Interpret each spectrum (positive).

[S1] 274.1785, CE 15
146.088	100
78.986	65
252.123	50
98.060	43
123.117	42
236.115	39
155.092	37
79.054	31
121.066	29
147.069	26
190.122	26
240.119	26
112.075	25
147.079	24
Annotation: Fragments with one fitting formula: 123.117 C9H15+. tR 849 s.

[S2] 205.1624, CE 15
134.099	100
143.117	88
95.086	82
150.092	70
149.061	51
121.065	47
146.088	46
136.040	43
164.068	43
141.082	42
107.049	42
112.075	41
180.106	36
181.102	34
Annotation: Neutral losses: C3H9N to 146.088. tR 850 s.

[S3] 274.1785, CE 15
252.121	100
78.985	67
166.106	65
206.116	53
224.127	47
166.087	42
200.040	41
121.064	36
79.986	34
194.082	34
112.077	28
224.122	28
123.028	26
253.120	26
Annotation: Neutral losses: C5H8 to 206.116. Fragments with one fitting formula: 112.077 C6H10NO+. tR 850 s.

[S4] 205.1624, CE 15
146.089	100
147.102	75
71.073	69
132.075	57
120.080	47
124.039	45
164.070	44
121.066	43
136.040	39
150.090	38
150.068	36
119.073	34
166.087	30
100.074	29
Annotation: Neutral losses: C3H9N to 146.089. tR 851 s.

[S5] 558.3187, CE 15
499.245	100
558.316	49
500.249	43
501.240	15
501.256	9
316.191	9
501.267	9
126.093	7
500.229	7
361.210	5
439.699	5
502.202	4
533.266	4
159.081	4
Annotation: Neutral losses: C3H9N to 499.245. Fragments with one fitting formula: 126.093 C7H12NO+. tR 851 s.

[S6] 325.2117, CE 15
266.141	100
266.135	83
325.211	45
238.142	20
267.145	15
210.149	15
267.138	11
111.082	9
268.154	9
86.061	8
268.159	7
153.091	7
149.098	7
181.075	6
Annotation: Tentative formulas, best first: C17H29N2O4+ 0.52. Assuming C17H29N2O4+: main product ions: 268.154 C14H22NO4+, 266.141 C14H20NO4+, 266.135 C14H20NO4+, 238.142 C13H20NO3+, 210.149 C12H20NO2+, 153.091 C9H13O2+, 111.082 C7H11O+, 86.061 C4H8NO+. Neutral losses: C3H9N to 266.135. tR 852 s.

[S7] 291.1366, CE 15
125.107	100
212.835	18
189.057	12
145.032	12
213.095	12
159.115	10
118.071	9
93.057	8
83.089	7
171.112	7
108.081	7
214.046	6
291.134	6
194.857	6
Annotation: Tentative formulas, best first: C12H23N2O4S+ 0.15. Fragments with one fitting formula: 125.107 C7H13N2+, 108.081 C7H10N+. tR 853 s.

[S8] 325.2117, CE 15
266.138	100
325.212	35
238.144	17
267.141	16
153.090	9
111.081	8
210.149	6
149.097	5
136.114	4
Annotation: Tentative formulas, best first: C17H29N2O4+ 0.56. Assuming C17H29N2O4+: main product ions: 266.138 C14H20NO4+, 238.144 C13H20NO3+, 210.149 C12H20NO2+, 153.090 C9H13O2+, 149.097 C10H13O+, 111.081 C7H11O+. Neutral losses: C3H9N to 266.138. tR 853 s.

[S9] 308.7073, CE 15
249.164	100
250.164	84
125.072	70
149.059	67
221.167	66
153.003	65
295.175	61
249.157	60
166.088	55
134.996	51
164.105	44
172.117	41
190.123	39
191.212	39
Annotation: No confident match or formula. The spectrum may be mixed. tR 853 s.

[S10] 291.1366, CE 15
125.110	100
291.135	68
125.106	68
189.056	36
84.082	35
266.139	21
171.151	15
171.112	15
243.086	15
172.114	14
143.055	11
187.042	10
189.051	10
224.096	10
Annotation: Fragments with one fitting formula: 84.082 C5H10N+. Commonly read as 84.082 (lysine or pipecolate immonium), though other structures fit. tR 854 s.

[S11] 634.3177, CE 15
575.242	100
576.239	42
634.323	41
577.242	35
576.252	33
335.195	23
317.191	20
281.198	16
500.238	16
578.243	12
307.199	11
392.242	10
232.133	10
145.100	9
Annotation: Tentative formulas, best first: C33H49NO9P+ 0.17. Neutral losses: C3H9N to 575.242. tR 854 s.

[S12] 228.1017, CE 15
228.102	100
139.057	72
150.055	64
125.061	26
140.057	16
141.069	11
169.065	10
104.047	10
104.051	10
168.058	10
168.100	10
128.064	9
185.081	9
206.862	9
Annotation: Neutral losses: C6H6 to 150.055. tR 855 s.

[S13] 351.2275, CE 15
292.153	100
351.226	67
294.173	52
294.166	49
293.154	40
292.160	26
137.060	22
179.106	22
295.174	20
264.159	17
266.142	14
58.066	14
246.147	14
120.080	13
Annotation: Tentative formulas, best first: C19H31N2O4+ 0.14. Neutral losses: C3H9N to 292.153. Fragments with one fitting formula: 58.066 C3H8N+. tR 856 s.

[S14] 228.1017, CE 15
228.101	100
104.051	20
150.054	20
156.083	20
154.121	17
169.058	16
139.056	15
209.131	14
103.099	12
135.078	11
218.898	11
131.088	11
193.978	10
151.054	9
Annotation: Neutral losses: C6H6 to 150.054. tR 856 s.

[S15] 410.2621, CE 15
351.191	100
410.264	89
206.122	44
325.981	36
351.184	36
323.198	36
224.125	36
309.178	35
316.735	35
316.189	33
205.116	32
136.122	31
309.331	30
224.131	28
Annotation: Neutral losses: C3H9N to 351.191. tR 857 s.

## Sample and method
Instrument: Waters SYNAPT G2-S
